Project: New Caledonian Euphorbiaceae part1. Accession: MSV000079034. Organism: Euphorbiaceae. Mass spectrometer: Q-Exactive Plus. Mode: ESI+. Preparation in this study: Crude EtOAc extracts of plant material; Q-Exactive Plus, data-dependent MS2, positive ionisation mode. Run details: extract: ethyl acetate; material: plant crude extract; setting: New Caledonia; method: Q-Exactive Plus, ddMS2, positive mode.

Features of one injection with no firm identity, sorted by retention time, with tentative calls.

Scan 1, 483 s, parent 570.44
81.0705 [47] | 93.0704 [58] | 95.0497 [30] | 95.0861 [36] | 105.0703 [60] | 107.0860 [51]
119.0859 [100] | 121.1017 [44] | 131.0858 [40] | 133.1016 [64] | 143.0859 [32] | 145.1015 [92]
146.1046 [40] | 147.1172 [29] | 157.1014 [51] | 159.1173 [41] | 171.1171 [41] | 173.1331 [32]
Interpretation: Low-mass fragments fit 173.1331 C13H17+, 171.1171 C13H15+, 157.1014 C12H13+, 143.0859 C11H11+, 131.0858 C10H11+, 119.0859 C9H11+, 107.0860 C8H11+, 105.0703 C8H9+, 95.0861 C7H11+, 95.0497 C6H7O+, 93.0704 C7H9+, 81.0705 C6H9+.

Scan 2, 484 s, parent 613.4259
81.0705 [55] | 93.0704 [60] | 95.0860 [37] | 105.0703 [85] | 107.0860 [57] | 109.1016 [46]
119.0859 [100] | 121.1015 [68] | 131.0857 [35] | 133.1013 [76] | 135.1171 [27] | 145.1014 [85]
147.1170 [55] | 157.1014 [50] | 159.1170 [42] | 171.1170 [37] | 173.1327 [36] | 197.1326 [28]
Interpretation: Low-mass fragments fit 173.1327 C13H17+, 171.1170 C13H15+, 157.1014 C12H13+, 131.0857 C10H11+, 119.0859 C9H11+, 109.1016 C8H13+, 107.0860 C8H11+, 105.0703 C8H9+, 95.0860 C7H11+, 93.0704 C7H9+, 81.0705 C6H9+.

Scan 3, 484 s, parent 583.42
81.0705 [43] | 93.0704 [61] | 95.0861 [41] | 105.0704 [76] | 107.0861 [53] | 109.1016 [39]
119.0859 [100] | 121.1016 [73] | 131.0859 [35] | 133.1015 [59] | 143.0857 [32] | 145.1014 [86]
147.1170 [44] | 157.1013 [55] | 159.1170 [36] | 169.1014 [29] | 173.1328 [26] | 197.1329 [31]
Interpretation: Low-mass fragments fit 173.1328 C13H17+, 169.1014 C13H13+, 157.1013 C12H13+, 143.0857 C11H11+, 131.0859 C10H11+, 119.0859 C9H11+, 109.1016 C8H13+, 107.0861 C8H11+, 105.0704 C8H9+, 95.0861 C7H11+, 93.0704 C7H9+, 81.0705 C6H9+.

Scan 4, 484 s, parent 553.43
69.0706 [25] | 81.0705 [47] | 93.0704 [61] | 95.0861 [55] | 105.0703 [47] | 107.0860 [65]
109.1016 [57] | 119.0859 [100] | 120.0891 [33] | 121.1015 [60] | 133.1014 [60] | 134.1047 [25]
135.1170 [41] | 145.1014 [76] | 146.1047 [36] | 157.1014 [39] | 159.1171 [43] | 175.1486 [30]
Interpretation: Low-mass fragments fit 157.1014 C12H13+, 119.0859 C9H11+, 109.1016 C8H13+, 107.0860 C8H11+, 105.0703 C8H9+, 95.0861 C7H11+, 93.0704 C7H9+, 81.0705 C6H9+, 69.0706 C5H9+.

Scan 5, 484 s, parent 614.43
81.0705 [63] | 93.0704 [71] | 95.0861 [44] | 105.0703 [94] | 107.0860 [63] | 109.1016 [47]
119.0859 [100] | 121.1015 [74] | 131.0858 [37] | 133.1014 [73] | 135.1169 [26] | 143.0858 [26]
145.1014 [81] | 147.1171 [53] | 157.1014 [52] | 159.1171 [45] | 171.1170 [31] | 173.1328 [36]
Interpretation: Low-mass fragments fit 173.1328 C13H17+, 171.1170 C13H15+, 157.1014 C12H13+, 143.0858 C11H11+, 131.0858 C10H11+, 119.0859 C9H11+, 109.1016 C8H13+, 107.0860 C8H11+, 105.0703 C8H9+, 95.0861 C7H11+, 93.0704 C7H9+, 81.0705 C6H9+.

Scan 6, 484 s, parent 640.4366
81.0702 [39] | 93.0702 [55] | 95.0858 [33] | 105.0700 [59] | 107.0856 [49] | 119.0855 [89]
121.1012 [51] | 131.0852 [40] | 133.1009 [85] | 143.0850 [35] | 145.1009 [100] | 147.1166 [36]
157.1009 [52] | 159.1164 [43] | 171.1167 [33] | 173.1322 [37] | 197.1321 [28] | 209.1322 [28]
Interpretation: Low-mass fragments fit 173.1322 C13H17+, 171.1167 C13H15+, 157.1009 C12H13+, 131.0852 C10H11+, 119.0855 C9H11+, 107.0856 C8H11+, 105.0700 C8H9+, 95.0858 C7H11+, 93.0702 C7H9+, 81.0702 C6H9+.

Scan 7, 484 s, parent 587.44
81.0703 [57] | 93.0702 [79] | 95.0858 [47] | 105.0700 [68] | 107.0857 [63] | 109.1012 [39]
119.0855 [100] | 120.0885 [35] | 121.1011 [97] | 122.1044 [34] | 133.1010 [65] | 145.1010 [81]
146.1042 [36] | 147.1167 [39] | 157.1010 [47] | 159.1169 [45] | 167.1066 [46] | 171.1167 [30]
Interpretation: Low-mass fragments fit 171.1167 C13H15+, 157.1010 C12H13+, 119.0855 C9H11+, 109.1012 C8H13+, 107.0857 C8H11+, 105.0700 C8H9+, 95.0858 C7H11+, 93.0702 C7H9+, 81.0703 C6H9+.

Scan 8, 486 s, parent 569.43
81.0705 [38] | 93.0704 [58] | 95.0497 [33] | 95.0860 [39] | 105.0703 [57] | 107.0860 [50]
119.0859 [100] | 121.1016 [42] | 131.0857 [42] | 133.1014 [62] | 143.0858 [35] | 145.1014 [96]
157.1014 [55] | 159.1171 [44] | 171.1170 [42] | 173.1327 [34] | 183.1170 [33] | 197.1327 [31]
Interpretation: Low-mass fragments fit 173.1327 C13H17+, 171.1170 C13H15+, 157.1014 C12H13+, 143.0858 C11H11+, 131.0857 C10H11+, 119.0859 C9H11+, 107.0860 C8H11+, 105.0703 C8H9+, 95.0860 C7H11+, 95.0497 C6H7O+, 93.0704 C7H9+, 81.0705 C6H9+.

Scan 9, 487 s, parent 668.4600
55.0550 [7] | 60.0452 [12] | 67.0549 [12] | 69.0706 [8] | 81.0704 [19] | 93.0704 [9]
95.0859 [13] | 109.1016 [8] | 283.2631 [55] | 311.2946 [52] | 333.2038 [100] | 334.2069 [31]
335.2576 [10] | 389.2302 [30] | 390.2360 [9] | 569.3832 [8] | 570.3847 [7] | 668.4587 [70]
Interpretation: Low-mass fragments fit 109.1016 C8H13+, 95.0859 C7H11+, 93.0704 C7H9+, 81.0704 C6H9+, 69.0706 C5H9+, 67.0549 C5H7+.

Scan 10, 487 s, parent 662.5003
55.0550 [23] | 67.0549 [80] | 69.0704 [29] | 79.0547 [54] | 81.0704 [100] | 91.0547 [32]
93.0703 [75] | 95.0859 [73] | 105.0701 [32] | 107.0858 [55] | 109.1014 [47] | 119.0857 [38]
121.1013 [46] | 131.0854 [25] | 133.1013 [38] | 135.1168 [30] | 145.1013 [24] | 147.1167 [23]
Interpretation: Low-mass fragments fit 131.0854 C10H11+, 119.0857 C9H11+, 109.1014 C8H13+, 107.0858 C8H11+, 105.0701 C8H9+, 95.0859 C7H11+, 93.0703 C7H9+, 91.0547 C7H7+, 81.0704 C6H9+, 79.0547 C6H7+, 69.0704 C5H9+, 67.0549 C5H7+. Often a marker: 91.0547 (benzyl or tropylium); isomers are possible.

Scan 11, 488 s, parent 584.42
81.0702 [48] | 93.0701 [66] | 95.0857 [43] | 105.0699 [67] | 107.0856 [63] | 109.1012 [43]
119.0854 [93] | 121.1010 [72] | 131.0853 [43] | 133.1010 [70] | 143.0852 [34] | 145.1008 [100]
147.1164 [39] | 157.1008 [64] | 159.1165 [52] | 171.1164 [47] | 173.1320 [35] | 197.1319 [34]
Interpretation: Low-mass fragments fit 173.1320 C13H17+, 171.1164 C13H15+, 157.1008 C12H13+, 143.0852 C11H11+, 131.0853 C10H11+, 119.0854 C9H11+, 109.1012 C8H13+, 107.0856 C8H11+, 105.0699 C8H9+, 95.0857 C7H11+, 93.0701 C7H9+, 81.0702 C6H9+.

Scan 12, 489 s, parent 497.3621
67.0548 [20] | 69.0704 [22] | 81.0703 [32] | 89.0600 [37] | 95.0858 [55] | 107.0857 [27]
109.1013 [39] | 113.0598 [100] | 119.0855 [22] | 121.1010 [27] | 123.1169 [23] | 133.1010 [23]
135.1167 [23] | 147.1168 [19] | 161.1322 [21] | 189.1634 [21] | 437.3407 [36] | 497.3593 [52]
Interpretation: Low-mass fragments fit 161.1322 C12H17+, 123.1169 C9H15+, 119.0855 C9H11+, 113.0598 C6H9O2+, 109.1013 C8H13+, 107.0857 C8H11+, 95.0858 C7H11+, 89.0600 C4H9O2+, 81.0703 C6H9+, 69.0704 C5H9+, 67.0548 C5H7+. Often a marker: 89.0600 (polyethylene glycol unit); isomers are possible.

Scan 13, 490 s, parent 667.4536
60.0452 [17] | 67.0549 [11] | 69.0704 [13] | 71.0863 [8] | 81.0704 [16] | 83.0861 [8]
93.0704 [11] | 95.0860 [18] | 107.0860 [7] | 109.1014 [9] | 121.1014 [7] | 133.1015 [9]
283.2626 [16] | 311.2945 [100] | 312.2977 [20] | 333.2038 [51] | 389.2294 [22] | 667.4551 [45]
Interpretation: Low-mass fragments fit 109.1014 C8H13+, 107.0860 C8H11+, 95.0860 C7H11+, 93.0704 C7H9+, 83.0861 C6H11+, 81.0704 C6H9+, 71.0863 C5H11+, 69.0704 C5H9+, 67.0549 C5H7+.

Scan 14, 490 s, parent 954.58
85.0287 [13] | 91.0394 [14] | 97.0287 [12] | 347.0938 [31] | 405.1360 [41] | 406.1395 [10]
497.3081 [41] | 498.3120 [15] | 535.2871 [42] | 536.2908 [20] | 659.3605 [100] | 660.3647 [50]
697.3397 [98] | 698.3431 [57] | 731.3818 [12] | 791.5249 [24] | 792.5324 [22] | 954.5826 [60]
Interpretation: Low-mass fragments fit 97.0287 C5H5O2+, 91.0394 C3H7O3+, 85.0287 C4H5O2+.

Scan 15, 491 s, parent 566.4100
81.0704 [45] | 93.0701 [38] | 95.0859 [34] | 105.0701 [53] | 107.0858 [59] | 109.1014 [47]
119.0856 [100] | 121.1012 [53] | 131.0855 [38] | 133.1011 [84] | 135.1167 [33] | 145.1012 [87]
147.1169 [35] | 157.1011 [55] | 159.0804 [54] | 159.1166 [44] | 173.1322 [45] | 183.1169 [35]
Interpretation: Low-mass fragments fit 173.1322 C13H17+, 157.1011 C12H13+, 131.0855 C10H11+, 119.0856 C9H11+, 109.1014 C8H13+, 107.0858 C8H11+, 105.0701 C8H9+, 95.0859 C7H11+, 93.0701 C7H9+, 81.0704 C6H9+.

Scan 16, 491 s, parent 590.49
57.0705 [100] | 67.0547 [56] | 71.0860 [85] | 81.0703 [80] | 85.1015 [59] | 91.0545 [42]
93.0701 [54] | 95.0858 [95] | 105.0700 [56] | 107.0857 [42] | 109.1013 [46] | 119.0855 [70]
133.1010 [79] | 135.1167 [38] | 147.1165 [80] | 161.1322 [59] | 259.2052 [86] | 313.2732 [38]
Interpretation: Low-mass fragments fit 161.1322 C12H17+, 119.0855 C9H11+, 109.1013 C8H13+, 107.0857 C8H11+, 105.0700 C8H9+, 95.0858 C7H11+, 93.0701 C7H9+, 91.0545 C7H7+, 85.1015 C6H13+, 81.0703 C6H9+, 71.0860 C5H11+, 67.0547 C5H7+, 57.0705 C4H9+. Often a marker: 91.0545 (benzyl or tropylium); isomers are possible.

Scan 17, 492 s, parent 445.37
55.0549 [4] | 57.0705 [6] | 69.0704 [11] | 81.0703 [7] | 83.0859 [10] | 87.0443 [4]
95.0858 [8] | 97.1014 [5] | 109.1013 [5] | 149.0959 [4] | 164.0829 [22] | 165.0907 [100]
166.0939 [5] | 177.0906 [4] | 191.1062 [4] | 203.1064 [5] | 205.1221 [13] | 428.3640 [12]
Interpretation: Low-mass fragments fit 109.1013 C8H13+, 97.1014 C7H13+, 95.0858 C7H11+, 83.0859 C6H11+, 81.0703 C6H9+, 69.0704 C5H9+, 57.0705 C4H9+.

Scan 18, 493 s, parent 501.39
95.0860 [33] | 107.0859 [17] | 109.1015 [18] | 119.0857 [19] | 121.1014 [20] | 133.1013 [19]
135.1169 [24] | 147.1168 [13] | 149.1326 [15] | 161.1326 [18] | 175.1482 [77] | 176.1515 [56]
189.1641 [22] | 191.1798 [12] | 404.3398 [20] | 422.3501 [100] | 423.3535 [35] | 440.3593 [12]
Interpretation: Low-mass fragments fit 161.1326 C12H17+, 149.1326 C11H17+, 119.0857 C9H11+, 109.1015 C8H13+, 107.0859 C8H11+, 95.0860 C7H11+.

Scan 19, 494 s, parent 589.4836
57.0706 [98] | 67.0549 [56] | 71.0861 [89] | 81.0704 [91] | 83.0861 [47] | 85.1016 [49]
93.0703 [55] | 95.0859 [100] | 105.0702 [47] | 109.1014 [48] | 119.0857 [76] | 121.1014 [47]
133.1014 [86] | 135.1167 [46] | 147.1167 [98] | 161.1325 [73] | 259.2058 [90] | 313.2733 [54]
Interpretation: Low-mass fragments fit 161.1325 C12H17+, 119.0857 C9H11+, 109.1014 C8H13+, 105.0702 C8H9+, 95.0859 C7H11+, 93.0703 C7H9+, 85.1016 C6H13+, 83.0861 C6H11+, 81.0704 C6H9+, 71.0861 C5H11+, 67.0549 C5H7+, 57.0706 C4H9+.

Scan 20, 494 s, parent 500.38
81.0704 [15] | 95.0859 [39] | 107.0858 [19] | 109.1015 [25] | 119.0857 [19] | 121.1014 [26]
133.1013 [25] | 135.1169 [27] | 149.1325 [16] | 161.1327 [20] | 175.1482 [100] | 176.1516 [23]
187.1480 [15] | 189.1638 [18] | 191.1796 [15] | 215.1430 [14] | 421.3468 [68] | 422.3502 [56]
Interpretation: Ion formula probably C32H51O4+. The selected precursor is its M+1 isotope peak. Estimated probability 0.71.

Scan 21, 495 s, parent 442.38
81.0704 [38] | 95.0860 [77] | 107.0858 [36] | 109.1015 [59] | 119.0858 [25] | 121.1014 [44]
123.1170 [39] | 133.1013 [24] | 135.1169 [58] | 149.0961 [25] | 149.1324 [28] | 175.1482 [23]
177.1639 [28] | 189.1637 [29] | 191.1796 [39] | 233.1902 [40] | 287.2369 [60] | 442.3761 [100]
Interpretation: Low-mass fragments fit 149.1324 C11H17+, 149.0961 C10H13O+, 123.1170 C9H15+, 119.0858 C9H11+, 109.1015 C8H13+, 107.0858 C8H11+, 95.0860 C7H11+, 81.0704 C6H9+.

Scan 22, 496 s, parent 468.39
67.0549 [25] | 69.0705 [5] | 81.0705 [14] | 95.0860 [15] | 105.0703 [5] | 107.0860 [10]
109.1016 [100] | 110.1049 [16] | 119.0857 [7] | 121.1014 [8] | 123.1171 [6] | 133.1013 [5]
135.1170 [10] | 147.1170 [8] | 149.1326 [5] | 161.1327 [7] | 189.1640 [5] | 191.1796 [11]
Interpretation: Ion formula probably C32H51O2+. The selected precursor is its M+1 isotope peak. Estimated probability 0.67.

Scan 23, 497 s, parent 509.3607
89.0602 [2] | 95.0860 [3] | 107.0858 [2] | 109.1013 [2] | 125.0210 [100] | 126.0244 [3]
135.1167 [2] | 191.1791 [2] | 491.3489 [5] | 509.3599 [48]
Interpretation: Unassigned.

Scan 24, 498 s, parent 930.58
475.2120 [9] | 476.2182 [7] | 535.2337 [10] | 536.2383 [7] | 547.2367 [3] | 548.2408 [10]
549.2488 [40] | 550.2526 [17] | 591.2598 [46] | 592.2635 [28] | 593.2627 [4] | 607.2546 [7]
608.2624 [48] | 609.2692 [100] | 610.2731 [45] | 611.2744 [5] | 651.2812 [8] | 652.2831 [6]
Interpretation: Ion C57H77N4O7+, likely [M+H]+ of C57H76N4O7; structure open. The selected precursor is its M+1 isotope peak. Estimated probability 0.73.

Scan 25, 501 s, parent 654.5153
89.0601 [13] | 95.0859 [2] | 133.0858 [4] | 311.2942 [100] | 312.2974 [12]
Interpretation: Low-mass fragments fit 89.0601 C4H9O2+.
